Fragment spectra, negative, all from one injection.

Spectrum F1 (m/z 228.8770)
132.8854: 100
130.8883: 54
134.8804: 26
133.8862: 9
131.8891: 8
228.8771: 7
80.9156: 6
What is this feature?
Likely inorganic or metal-containing ion. Confidence 0.80. The spectrum may be mixed. It comes off at 7.3 min. Energy setting: 40.

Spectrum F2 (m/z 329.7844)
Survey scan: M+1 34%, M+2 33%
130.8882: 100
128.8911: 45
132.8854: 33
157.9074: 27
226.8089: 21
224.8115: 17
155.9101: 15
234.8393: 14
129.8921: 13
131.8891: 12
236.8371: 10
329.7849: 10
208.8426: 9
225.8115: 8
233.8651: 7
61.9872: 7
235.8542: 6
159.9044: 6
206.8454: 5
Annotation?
Likely inorganic or metal-containing ion. Confidence 0.80. It comes off at 7.4 min. Energy setting: 40.

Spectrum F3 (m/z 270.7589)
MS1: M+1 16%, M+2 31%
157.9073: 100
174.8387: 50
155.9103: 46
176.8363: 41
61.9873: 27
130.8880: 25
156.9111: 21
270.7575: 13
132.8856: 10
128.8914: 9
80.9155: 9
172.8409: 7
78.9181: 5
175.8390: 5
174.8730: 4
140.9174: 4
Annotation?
Likely inorganic or metal-containing ion. Confidence 0.80. It comes off at 7.4 min. Energy setting: 40.

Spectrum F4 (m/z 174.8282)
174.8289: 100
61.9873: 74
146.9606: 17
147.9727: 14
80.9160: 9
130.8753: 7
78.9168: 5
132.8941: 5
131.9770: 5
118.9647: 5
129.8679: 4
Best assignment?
Likely inorganic or metal-containing ion. Confidence 0.80. It comes off at 7.5 min. Energy setting: 40.

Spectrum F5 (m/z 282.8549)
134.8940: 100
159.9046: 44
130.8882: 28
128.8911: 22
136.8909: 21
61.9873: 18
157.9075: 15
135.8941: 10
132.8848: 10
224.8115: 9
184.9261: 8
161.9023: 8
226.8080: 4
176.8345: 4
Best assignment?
Likely inorganic or metal-containing ion. Confidence 0.80. The spectrum may be mixed. It comes off at 7.3 min. Energy setting: 40.

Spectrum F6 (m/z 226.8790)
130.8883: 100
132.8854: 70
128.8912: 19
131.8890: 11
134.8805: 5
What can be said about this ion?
Likely inorganic or metal-containing ion. Confidence 0.80. The spectrum may be mixed. It comes off at 7.3 min. Energy setting: 40.

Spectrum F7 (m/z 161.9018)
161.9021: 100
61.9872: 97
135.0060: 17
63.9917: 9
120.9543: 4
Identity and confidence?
Likely inorganic or metal-containing ion. Confidence 0.80. It comes off at 7.4 min. Energy setting: 40.

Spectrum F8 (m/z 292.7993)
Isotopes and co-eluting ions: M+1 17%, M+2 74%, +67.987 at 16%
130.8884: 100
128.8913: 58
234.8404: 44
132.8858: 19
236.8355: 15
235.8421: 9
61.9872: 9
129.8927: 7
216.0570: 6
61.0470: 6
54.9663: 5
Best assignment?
Likely inorganic or metal-containing ion. Confidence 0.80. It comes off at 7.6 min. Energy setting: 40.

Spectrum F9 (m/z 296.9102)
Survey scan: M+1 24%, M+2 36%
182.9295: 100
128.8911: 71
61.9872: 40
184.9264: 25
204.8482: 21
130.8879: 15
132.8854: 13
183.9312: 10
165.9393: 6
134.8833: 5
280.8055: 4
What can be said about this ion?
Likely inorganic or metal-containing ion. Confidence 0.80. It comes off at 7.5 min. Energy setting: 40.

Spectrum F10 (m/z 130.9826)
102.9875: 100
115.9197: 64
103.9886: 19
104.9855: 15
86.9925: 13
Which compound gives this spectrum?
Neutral losses: CO to 102.9875. The spectrum may be mixed. It comes off at 7.4 min. Energy setting: 40.

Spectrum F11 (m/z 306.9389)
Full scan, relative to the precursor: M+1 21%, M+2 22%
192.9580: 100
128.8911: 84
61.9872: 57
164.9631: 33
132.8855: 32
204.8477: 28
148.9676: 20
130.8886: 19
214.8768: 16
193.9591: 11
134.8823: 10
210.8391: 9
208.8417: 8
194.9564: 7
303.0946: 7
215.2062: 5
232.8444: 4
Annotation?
Likely inorganic or metal-containing ion. Confidence 0.80. It comes off at 7.5 min. Energy setting: 40.

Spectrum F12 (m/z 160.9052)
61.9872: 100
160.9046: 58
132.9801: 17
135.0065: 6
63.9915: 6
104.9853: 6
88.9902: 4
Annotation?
Likely inorganic or metal-containing ion. Confidence 0.65. The spectrum may be mixed. It comes off at 7.4 min. Energy setting: 40.

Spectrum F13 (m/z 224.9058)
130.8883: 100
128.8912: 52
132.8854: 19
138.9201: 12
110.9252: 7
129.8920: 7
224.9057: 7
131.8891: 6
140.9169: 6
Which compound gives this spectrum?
Likely inorganic or metal-containing ion. Confidence 0.80. The spectrum may be mixed. It comes off at 7.5 min. Energy setting: 40.

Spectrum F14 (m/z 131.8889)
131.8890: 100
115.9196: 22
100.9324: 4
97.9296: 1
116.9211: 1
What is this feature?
Likely inorganic or metal-containing ion. Confidence 0.65. It comes off at 7.3 min. Energy setting: 40.

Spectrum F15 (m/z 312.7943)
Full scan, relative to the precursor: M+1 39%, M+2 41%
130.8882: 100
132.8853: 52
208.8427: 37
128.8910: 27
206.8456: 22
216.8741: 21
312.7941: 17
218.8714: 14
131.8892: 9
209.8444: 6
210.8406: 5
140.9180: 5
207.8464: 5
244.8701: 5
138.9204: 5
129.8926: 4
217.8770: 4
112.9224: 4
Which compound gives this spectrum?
Likely inorganic or metal-containing ion. Confidence 0.80. It comes off at 7.5 min. Energy setting: 40.

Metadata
Species: Homo sapiens
Acquired on: Thermo Q Exactive HF-X Orbitrap
Method: negative ion mode
Genotype: non-targeting control shRNA
Material: gastric cancer cells
Strain: SNU-668 Erastin-resistant
This injection: sample source: NC6; chromatography: Reversed phase; ACQUITY UPLC HSS T3 (100 x 2.1 mm, 1.8 µm)
Dataset: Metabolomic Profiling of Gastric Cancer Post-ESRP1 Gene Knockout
